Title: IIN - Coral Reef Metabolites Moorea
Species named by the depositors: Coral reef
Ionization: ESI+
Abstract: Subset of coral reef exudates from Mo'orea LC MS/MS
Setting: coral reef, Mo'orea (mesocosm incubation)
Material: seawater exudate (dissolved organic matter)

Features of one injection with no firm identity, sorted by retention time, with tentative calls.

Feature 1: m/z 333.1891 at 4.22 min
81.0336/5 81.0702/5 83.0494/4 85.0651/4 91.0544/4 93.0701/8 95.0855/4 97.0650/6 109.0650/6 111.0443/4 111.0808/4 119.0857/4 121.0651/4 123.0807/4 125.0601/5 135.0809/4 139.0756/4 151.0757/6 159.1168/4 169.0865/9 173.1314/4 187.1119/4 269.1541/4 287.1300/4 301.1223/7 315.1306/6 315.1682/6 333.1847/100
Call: By mass alone: 159.1168 C12H15+, 151.0757 C9H11O2+, 139.0756 C8H11O2+, 135.0809 C9H11O+, 125.0601 C7H9O2+, 123.0807 C8H11O+, 121.0651 C8H9O+, 119.0857 C9H11+, 111.0808 C7H11O+, 111.0443 C6H7O2+, 109.0650 C7H9O+, 97.0650 C6H9O+, 95.0855 C7H11+, 93.0701 C7H9+, 91.0544 C7H7+, 85.0651 C5H9O+, 83.0494 C5H7O+, 81.0702 C6H9+, 81.0336 C5H5O+. Possible markers: 91.0544 (benzyl or tropylium).

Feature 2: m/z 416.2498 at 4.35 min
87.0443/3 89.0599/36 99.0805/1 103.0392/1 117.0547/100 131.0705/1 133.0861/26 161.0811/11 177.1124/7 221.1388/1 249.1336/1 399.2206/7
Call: Tentatively COC(=O)COCCOCCOCCOCCOCCOCCOCCO or a related isomer (C17H34O10, [M+NH4]+). Estimated probability 0.52.
Annotated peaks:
- 89.0599 = C4H9O2+
- 117.0547 = C5H9O3+
- 133.0861 = C6H13O3+
- 161.0811 = C7H13O4+
- 177.1124 = C8H17O4+
Chance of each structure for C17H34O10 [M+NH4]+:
- COC(=O)COCCOCCOCCOCCOCCOCCOCCO: 0.38
- something else: 0.62

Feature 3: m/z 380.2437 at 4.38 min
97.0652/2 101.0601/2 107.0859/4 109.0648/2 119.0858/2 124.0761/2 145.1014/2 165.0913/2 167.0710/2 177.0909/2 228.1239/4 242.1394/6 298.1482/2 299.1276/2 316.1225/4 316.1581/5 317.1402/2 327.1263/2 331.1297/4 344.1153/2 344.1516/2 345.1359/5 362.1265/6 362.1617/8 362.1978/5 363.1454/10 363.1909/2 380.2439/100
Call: Tentative composition C21H34NO5+.

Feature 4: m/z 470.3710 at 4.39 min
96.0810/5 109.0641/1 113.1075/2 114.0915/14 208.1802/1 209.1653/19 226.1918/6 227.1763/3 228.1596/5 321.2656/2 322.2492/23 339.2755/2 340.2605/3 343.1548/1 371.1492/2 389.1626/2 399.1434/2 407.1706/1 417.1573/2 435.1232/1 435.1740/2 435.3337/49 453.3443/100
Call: Tentatively O=C1CCCCCNC(=O)CCCCCNC(=O)CCCCCNC(=O)CCCCCN1 (C24H44N4O4, [M+NH4]+). Estimated probability 0.63.
Annotated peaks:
- 96.0810 = C6H10N+
- 114.0915 = C6H12NO+
- 209.1653 = C12H21N2O+
- 226.1918 = C12H24N3O+
- 228.1596 = C12H22NO3+
- 322.2492 = C18H32N3O2+
- 435.3337 = C24H43N4O3+
- 453.3443 = C24H45N4O4+
Chance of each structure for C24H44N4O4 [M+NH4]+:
- O=C1CCCCCNC(=O)CCCCCNC(=O)CCCCCNC(=O)CCCCCN1: 0.63
- something else: 0.37

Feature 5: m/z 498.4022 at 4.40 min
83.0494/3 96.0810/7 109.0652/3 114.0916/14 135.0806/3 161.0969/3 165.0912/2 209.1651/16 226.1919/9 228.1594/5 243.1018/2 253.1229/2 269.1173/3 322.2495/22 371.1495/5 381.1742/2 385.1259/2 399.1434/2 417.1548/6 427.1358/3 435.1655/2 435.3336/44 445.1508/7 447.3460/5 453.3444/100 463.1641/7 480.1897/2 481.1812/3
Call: Neutral losses: C2H7N to 453.3444. By mass alone: 114.0916 C6H12NO+, 96.0810 C6H10N+.

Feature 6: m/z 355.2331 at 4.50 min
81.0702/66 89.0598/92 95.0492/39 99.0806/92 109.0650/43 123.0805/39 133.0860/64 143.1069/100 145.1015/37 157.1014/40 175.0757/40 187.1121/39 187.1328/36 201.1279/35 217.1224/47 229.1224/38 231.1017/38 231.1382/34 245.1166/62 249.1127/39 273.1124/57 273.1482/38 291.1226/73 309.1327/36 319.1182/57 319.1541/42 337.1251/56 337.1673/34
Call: C16H35O8+; most likely C16H34O8 as [M+H]+. No structure assigned. Estimated probability 0.80.
Annotated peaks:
- 81.0702 = C6H9+
- 89.0598 = C4H9O2+
- 95.0492 = C6H7O+
- 99.0806 = C6H11O+
- 109.0650 = C7H9O+
- 123.0805 = C8H11O+
- 133.0860 = C6H13O3+
- 143.1069 = C8H15O2+
- 145.1015 = C11H13+
- 157.1014 = C12H13+
- 175.0757 = C11H11O2+
- 187.1121 = C13H15O+
- 187.1328 = C10H19O3+

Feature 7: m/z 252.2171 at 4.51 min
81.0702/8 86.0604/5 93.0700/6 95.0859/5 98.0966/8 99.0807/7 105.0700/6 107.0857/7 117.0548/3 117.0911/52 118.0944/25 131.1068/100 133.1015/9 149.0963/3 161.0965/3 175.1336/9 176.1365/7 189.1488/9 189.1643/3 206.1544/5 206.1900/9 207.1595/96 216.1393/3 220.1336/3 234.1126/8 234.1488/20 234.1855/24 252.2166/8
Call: Tentative composition C12H30NO4+. Estimated probability 0.52.
Annotated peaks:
- 81.0702 = C6H9+
- 93.0700 = C7H9+
- 95.0859 = C7H11+
- 99.0807 = C6H11O+
- 105.0700 = C8H9+
- 107.0857 = C8H11+
- 117.0911 = C6H13O2+
- 131.1068 = C7H15O2+
- 133.1015 = C10H13+
- 175.1336 = C9H19O3+
- 189.1488 = C10H21O3+
- 207.1595 = C10H23O4+
- 252.2166 = precursor

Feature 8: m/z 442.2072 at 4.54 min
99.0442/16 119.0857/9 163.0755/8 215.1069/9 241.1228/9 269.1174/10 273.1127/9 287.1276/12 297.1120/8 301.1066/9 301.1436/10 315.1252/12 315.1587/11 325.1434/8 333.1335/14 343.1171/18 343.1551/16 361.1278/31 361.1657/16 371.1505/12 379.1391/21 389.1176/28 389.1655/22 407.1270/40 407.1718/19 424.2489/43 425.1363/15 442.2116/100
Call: C21H32NO9+; most likely C21H28O9 as [M+NH4]+. No structure assigned. This scan alone may not settle the call. Estimated probability 0.82.
Annotated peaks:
- 99.0442 = C5H7O2+
- 119.0857 = C9H11+
- 163.0755 = C10H11O2+
- 215.1069 = C14H15O2+
- 241.1228 = C16H17O2+
- 297.1120 = C18H17O4+
- 301.1436 = C18H21O4+
- 315.1587 = C19H23O4+
- 325.1434 = C20H21O4+
- 333.1335 = C18H21O6+
- 343.1171 = C19H19O6+
- 343.1551 = C20H23O5+
- 361.1278 = C19H21O7+
- 361.1657 = C20H25O6+
- 371.1505 = C21H23O6+
- 379.1391 = C19H23O8+
- 407.1718 = C21H27O8+
- 442.2116 = precursor
